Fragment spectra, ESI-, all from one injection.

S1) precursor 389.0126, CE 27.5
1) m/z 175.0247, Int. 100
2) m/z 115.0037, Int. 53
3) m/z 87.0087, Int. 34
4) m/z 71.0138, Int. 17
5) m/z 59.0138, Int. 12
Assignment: Small ions: 115.0037 C4H3O4-, 87.0087 C3H3O3-, 71.0138 C3H3O2-, 59.0138 C2H3O2-.

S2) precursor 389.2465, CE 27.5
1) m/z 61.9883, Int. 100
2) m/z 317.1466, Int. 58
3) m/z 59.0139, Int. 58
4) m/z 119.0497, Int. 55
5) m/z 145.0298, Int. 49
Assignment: Ion formula probably C21H38ClO4-.

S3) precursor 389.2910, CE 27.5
1) m/z 59.0138, Int. 100 <C2H3O2->
2) m/z 70.8758, Int. 12
3) m/z 70.8725, Int. 10
4) m/z 210.4663, Int. 8
5) m/z 239.4942, Int. 8
6) m/z 79.5191, Int. 7
7) m/z 367.8886, Int. 7
8) m/z 334.9672, Int. 7
9) m/z 96.4377, Int. 7
10) m/z 204.5599, Int. 7
Assignment: C21H41O6-; most likely C21H42O6 as [M-H]-. No structure assigned.

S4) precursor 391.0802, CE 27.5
1) m/z 175.0401, Int. 100 <C10H7O3->
2) m/z 59.0138, Int. 82 <C2H3O2->
3) m/z 160.0167, Int. 64
4) m/z 355.1039, Int. 41 <C16H19O9- loss of HCl>
5) m/z 193.0505, Int. 24 <C10H9O4->
6) m/z 71.0138, Int. 23 <C3H3O2->
7) m/z 101.0246, Int. 14 <C4H5O3->
8) m/z 89.0243, Int. 13 <C3H5O3->
9) m/z 134.0372, Int. 10
10) m/z 113.0246, Int. 9 <C5H5O3->
Assignment: C16H20ClO9-; most likely C16H20O9 as [M+Cl]-. No structure assigned.
Structure candidates for C16H20O9 [M+Cl]-, most likely first: COc1cc(C=CC(=O)OC2C(O)OC(CO)C(O)C2O)ccc1O (0.12); COc1cc(C=CC(=O)OC(C=O)C(O)C(O)C(O)CO)ccc1O (0.03); not listed (0.85)

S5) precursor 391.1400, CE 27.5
1) m/z 229.0868, Int. 100 <C14H13O3->
2) m/z 123.0452, Int. 52 <C7H7O2->
3) m/z 81.0346, Int. 18 <C5H5O->
4) m/z 59.0138, Int. 14 <C2H3O2->
5) m/z 230.0904, Int. 10
6) m/z 71.0138, Int. 7 <C3H3O2->
7) m/z 101.0243, Int. 4 <C4H5O3->
Assignment: Tentatively OCC1OC(Oc2ccc(CCc3cc(O)cc(O)c3)cc2)C(O)C(O)C1O or a related isomer (C20H24O8, [M-H]-). Class: Stilbenes.

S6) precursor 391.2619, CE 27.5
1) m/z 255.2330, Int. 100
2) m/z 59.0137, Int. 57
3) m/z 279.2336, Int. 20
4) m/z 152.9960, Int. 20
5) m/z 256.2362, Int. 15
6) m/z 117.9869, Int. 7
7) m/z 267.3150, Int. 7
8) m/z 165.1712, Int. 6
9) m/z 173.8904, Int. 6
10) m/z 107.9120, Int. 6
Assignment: Ranked ion formulas (unconfirmed): C20H40O5P- 0.42. Small ions: 59.0137 C2H3O2-.

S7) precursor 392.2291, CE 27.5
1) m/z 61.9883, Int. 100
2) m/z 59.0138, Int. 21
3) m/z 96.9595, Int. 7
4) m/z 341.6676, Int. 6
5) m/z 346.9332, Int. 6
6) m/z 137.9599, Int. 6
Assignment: Ranked ion formulas (unconfirmed): C18H34NO8- 0.66. Small ions: 59.0138 C2H3O2-.

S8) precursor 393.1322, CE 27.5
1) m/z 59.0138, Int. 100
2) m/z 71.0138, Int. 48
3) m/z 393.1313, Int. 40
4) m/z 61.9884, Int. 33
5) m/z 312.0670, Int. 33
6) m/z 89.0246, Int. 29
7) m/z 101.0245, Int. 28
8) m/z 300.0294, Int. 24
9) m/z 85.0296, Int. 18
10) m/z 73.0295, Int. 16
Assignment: Small ions: 101.0245 C4H5O3-, 89.0246 C3H5O3-, 85.0296 C4H5O2-, 73.0295 C3H5O2-, 71.0138 C3H3O2-, 59.0138 C2H3O2-.

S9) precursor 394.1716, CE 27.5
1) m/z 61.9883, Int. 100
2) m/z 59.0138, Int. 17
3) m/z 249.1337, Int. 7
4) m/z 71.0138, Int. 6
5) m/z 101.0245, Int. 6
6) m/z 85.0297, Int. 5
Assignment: Ranked ion formulas (unconfirmed): C16H28NO10- 0.90. If C16H28NO10-: peaks explained: 101.0245 C4H5O3-, 85.0297 C4H5O2-, 71.0138 C3H3O2-, 59.0138 C2H3O2-.

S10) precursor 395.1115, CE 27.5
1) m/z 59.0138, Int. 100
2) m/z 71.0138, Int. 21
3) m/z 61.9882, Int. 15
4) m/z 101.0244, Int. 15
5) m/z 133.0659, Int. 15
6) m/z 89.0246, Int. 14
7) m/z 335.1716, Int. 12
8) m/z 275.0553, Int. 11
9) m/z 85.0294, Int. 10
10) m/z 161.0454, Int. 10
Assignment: Small ions: 133.0659 C9H9O-, 101.0244 C4H5O3-, 89.0246 C3H5O3-, 85.0294 C4H5O2-, 71.0138 C3H3O2-, 59.0138 C2H3O2-.

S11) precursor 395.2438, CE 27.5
1) m/z 277.2172, Int. 100 <C18H29O2->
2) m/z 278.2205, Int. 12
Assignment: Ion formula probably C22H35O6-.

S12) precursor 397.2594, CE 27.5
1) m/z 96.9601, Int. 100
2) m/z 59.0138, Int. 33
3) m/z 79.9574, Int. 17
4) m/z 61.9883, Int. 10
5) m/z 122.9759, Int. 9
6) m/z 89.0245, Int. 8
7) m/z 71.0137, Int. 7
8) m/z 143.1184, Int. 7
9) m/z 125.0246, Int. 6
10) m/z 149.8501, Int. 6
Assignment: Ion formula probably C22H37O6-.

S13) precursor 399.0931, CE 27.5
1) m/z 85.0295, Int. 100 <C4H5O2->
2) m/z 129.0194, Int. 42 <C5H5O4->
3) m/z 111.0088, Int. 28 <C5H3O3->
4) m/z 205.0352, Int. 24 <C7H9O7->
5) m/z 57.0345, Int. 20 <C3H5O->
6) m/z 223.0457, Int. 19 <C7H11O8->
7) m/z 195.0663, Int. 17 <C10H11O4->
8) m/z 134.0374, Int. 12 <C8H6O2-•>
9) m/z 180.0428, Int. 10 <C9H8O4-•>
10) m/z 83.0138, Int. 10 <C4H3O2->
Assignment: Tentatively COc1cc(C=CC(=O)OC(C(=O)O)C(O)C(OC)C(O)C(=O)O)ccc1O or a related isomer (C17H20O11, [M-H]-).
Structure candidates for C17H20O11 [M-H]-, most likely first: COc1cc(C=CC(=O)OC(C(=O)O)C(O)C(OC)C(O)C(=O)O)ccc1O (0.23); not listed (0.77)

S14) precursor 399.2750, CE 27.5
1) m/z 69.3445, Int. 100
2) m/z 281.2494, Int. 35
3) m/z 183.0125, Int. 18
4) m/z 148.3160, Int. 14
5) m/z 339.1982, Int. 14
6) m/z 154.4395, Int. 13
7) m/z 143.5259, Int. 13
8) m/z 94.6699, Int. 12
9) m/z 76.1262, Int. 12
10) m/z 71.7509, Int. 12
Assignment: Ion formula probably C22H39O6-. Much of the strong signal is not assigned to this ion.

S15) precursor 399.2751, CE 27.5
1) m/z 59.0138, Int. 100 <C2H3O2->
2) m/z 98.9558, Int. 5
3) m/z 65.0944, Int. 4
Assignment: C22H39O6-; most likely C22H40O6 as [M-H]-. No structure assigned.

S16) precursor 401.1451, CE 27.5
1) m/z 59.0138, Int. 100 <C2H3O2->
2) m/z 179.0714, Int. 55 <C10H11O3->
3) m/z 146.0374, Int. 21 <C9H6O2-•>
4) m/z 164.0480, Int. 12 <C9H8O3-•>
5) m/z 161.0605, Int. 6 <C10H9O2->
6) m/z 89.0245, Int. 6 <C3H5O3->
7) m/z 71.0138, Int. 4 <C3H3O2->
Assignment: Tentatively coniferin, COc1cc(C=CCO)ccc1OC1OC(CO)C(O)C(O)C1O or a related isomer (C16H22O8, [M+CH3COO]-). Class: Organooxygen compounds.
Structure candidates for C16H22O8 [M+CH3COO]-, most likely first: coniferin, COc1cc(C=CCO)ccc1OC1OC(CO)C(O)C(O)C1O (0.65); COc1ccc(C=CCO)cc1OC1OC(CO)C(O)C(O)C1O (0.03); not listed (0.32)

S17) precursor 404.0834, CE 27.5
1) m/z 161.0245, Int. 100 <C9H5O3->
2) m/z 61.9883, Int. 75
3) m/z 341.0874, Int. 43
4) m/z 133.0295, Int. 20 <C8H5O2->
5) m/z 179.0349, Int. 17 <C9H7O4->
6) m/z 59.0136, Int. 11 <C2H3O2->
7) m/z 162.0273, Int. 8
8) m/z 135.0454, Int. 7 <C8H7O2->
9) m/z 89.0244, Int. 6 <C3H5O3->
10) m/z 113.0240, Int. 5 <C5H5O3->
Assignment: Ion formula probably C15H18NO12-.

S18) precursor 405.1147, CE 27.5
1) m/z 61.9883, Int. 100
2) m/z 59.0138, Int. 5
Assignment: Ranked ion formulas (unconfirmed): C15H21N2O11- 0.57.

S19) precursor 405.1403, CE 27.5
1) m/z 61.9883, Int. 100
2) m/z 195.0663, Int. 83 <C10H11O4->
3) m/z 179.0350, Int. 46 <C9H7O4->
4) m/z 164.0716, Int. 27
5) m/z 180.0428, Int. 27 <C9H8O4-•>
6) m/z 165.0192, Int. 24 <C8H5O4->
7) m/z 225.0767, Int. 21 <C11H13O5->
8) m/z 194.0586, Int. 14 <C10H10O4-•>
9) m/z 177.0192, Int. 10 <C9H5O4->
10) m/z 59.0139, Int. 10 <C2H3O2->
Assignment: The ion is C17H25O11-.

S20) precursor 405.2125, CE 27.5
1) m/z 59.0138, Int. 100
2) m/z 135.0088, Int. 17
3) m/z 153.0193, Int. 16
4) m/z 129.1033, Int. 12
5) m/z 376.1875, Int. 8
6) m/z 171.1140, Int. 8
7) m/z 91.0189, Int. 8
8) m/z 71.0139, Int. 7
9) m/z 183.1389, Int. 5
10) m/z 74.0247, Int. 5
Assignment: Small ions: 171.1140 C8H15N2O2-, 129.1033 C6H13N2O-, 71.0139 C3H3O2-, 59.0138 C2H3O2-.

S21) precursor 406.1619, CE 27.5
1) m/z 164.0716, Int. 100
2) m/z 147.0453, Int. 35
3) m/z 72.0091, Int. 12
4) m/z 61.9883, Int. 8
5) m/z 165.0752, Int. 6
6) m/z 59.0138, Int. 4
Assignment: Ranked ion formulas (unconfirmed): C19H24N3O7- 0.85. The first would be C19H25N3O7 as [M-H]-. If C19H24N3O7-: peaks explained: 164.0716 C9H10NO2-, 147.0453 C9H7O2-, 72.0091 C2H2NO2-, 59.0138 C2H3O2-.

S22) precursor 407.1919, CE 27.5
1) m/z 59.0138, Int. 100 <C2H3O2->
2) m/z 89.0245, Int. 58 <C3H5O3->
3) m/z 71.0138, Int. 51 <C3H3O2->
4) m/z 101.0245, Int. 36 <C4H5O3->
5) m/z 119.0351, Int. 28 <C4H7O4->
6) m/z 407.1919, Int. 26 <precursor>
7) m/z 113.0246, Int. 22 <C5H5O3->
8) m/z 85.0295, Int. 15 <C4H5O2->
9) m/z 205.0717, Int. 15 <C8H13O6->
10) m/z 143.0352, Int. 14 <C6H7O4->
Assignment: C18H31O10-; most likely C18H32O10 as [M-H]-. No structure assigned.

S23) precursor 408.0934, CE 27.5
1) m/z 175.0247, Int. 100 <C6H7O6->
2) m/z 115.0038, Int. 44 <C4H3O4->
3) m/z 87.0088, Int. 23 <C3H3O3->
4) m/z 123.0453, Int. 17 <C7H7O2->
5) m/z 246.0852, Int. 15
6) m/z 71.0138, Int. 14 <C3H3O2->
7) m/z 59.0138, Int. 11 <C2H3O2->
8) m/z 124.0485, Int. 9
9) m/z 245.0820, Int. 8 <C14H13O4->
10) m/z 206.0819, Int. 6 <C11H12NO3->
Assignment: Ion formula probably C18H18NO10-.

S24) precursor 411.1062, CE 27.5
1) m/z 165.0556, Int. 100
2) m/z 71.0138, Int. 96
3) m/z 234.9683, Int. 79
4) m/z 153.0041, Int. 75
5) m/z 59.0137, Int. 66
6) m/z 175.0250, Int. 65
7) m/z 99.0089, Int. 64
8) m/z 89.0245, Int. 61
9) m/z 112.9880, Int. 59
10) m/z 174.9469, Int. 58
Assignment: Small ions: 99.0089 C4H3O3-, 89.0245 C3H5O3-, 71.0138 C3H3O2-, 59.0137 C2H3O2-.

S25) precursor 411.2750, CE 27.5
1) m/z 59.0138, Int. 100 <C2H3O2->
2) m/z 69.3176, Int. 11
3) m/z 69.3133, Int. 5
Assignment: C23H39O6-; most likely C23H40O6 as [M-H]-. No structure assigned.

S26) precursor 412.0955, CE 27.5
1) m/z 151.0400, Int. 100 <C8H7O3->
2) m/z 349.1082, Int. 24 <C21H17O5- loss of CH2ClN>
3) m/z 59.0138, Int. 15 <C2H3O2->
4) m/z 61.9882, Int. 11
5) m/z 92.1089, Int. 11
6) m/z 225.9000, Int. 11
7) m/z 84.1142, Int. 10
8) m/z 231.1453, Int. 10
9) m/z 137.9187, Int. 9
10) m/z 168.0848, Int. 9
Assignment: Ion formula probably C22H19ClNO5-.

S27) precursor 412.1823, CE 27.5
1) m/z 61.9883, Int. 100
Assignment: Ranked ion formulas (unconfirmed): C16H30NO11- 0.86.

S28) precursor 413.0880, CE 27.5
1) m/z 293.0454, Int. 100 <C17H9O5->
2) m/z 413.0875, Int. 27 <precursor>
3) m/z 117.0346, Int. 17 <C8H5O->
4) m/z 175.0036, Int. 12
5) m/z 294.0489, Int. 11
6) m/z 173.0243, Int. 8
Assignment: Tentatively chafuroside A, O=c1cc(-c2ccc(O)cc2)oc2cc3c(c(O)c12)C1OC(CO)C(O)C(O)C1O3 (C21H18O9, [M-H]-). Class: Flavonoids.
Structure candidates for C21H18O9 [M-H]-, most likely first: chafuroside A, O=c1cc(-c2ccc(O)cc2)oc2cc3c(c(O)c12)C1OC(CO)C(O)C(O)C1O3 (0.66); O=c1cc(-c2ccc(O)cc2)oc2c3c(cc(O)c12)OC1C3OC(CO)C(O)C1O (0.12); not listed (0.22)

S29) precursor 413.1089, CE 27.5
1) m/z 167.0349, Int. 100 <C8H7O4->
2) m/z 125.0244, Int. 37 <C6H5O3->
3) m/z 197.0454, Int. 23 <C9H9O5->
4) m/z 293.0670, Int. 16 <C14H13O7->
5) m/z 81.0346, Int. 14 <C5H5O->
6) m/z 287.0775, Int. 13 <C12H15O8->
7) m/z 99.0452, Int. 12 <C5H7O2->
8) m/z 209.0454, Int. 12 <C10H9O5->
9) m/z 251.0920, Int. 9
10) m/z 123.0453, Int. 9 <C7H7O2->
Assignment: C18H21O11-; most likely C18H22O11 as [M-H]-. No structure assigned.

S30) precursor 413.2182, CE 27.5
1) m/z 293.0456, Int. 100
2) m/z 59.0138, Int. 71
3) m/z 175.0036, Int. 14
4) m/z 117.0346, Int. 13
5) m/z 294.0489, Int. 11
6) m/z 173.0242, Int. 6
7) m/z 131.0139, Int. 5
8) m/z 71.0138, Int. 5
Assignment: Ion formula probably C21H33O8-.

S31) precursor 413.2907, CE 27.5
1) m/z 59.0138, Int. 100 <C2H3O2->
2) m/z 378.8282, Int. 7
3) m/z 142.9573, Int. 6
4) m/z 206.2035, Int. 6
5) m/z 97.9628, Int. 6
6) m/z 348.2994, Int. 6
7) m/z 378.1979, Int. 6
8) m/z 75.9377, Int. 5
Assignment: C23H41O6-; most likely C23H42O6 as [M-H]-. No structure assigned.

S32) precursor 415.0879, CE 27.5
1) m/z 88.9881, Int. 100 <C2HO4->
2) m/z 125.0245, Int. 63 <C6H5O3->
3) m/z 179.0712, Int. 17 <C10H11O3->
4) m/z 60.9931, Int. 12 <CHO3->
5) m/z 83.0139, Int. 11 <C4H3O2->
6) m/z 127.0399, Int. 11 <C6H7O3->
7) m/z 59.0137, Int. 10 <C2H3O2->
8) m/z 101.0242, Int. 9 <C4H5O3->
9) m/z 61.9881, Int. 9
10) m/z 164.0469, Int. 9
Assignment: Ion formula probably C17H19O12-.

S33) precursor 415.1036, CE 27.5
1) m/z 295.0609, Int. 100
2) m/z 119.0502, Int. 93 <C8H7O->
3) m/z 175.0036, Int. 86
4) m/z 131.0139, Int. 27
5) m/z 93.0346, Int. 17 <C6H5O->
6) m/z 59.0138, Int. 12 <C2H3O2->
7) m/z 296.0642, Int. 11
8) m/z 103.0189, Int. 7
9) m/z 176.0070, Int. 5
10) m/z 71.0138, Int. 5 <C3H3O2->
Assignment: C21H19O9-; most likely C21H20O9 as [M-H]-. No structure assigned.
Structure candidates for C21H20O9 [M-H]-, most likely first: O=C1CC(c2ccc(O)cc2)Oc2cc3c(c(O)c21)C1OC(CO)C(O)C(O)C1O3 (0.29); O=C1CC(c2ccc(O)cc2)Oc2c1c(O)cc1c2C2OC(CO)C(O)C(O)C2O1 (0.20); not listed (0.51)

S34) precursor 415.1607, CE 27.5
1) m/z 179.0713, Int. 100 <C10H11O3->
2) m/z 146.0374, Int. 58 <C9H6O2-•>
3) m/z 164.0479, Int. 39 <C9H8O3-•>
4) m/z 161.0608, Int. 18 <C10H9O2->
5) m/z 180.0747, Int. 6
6) m/z 61.9883, Int. 5
Assignment: Tentatively COc1cc(C=CCO)ccc1OC(CO)COC1OC(CO)C(O)C(O)C1O or a related isomer (C19H28O10, [M-H]-).
Structure candidates for C19H28O10 [M-H]-, most likely first: COc1cc(C=CCO)ccc1OC(CO)COC1OC(CO)C(O)C(O)C1O (0.32); not listed (0.68)

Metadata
Organism listed for the study: Arundina graminifolia
MS platform: Q Exactive
Dataset: Reference metabolome of Arundina graminifolia, several tissues, redundant spectra removed
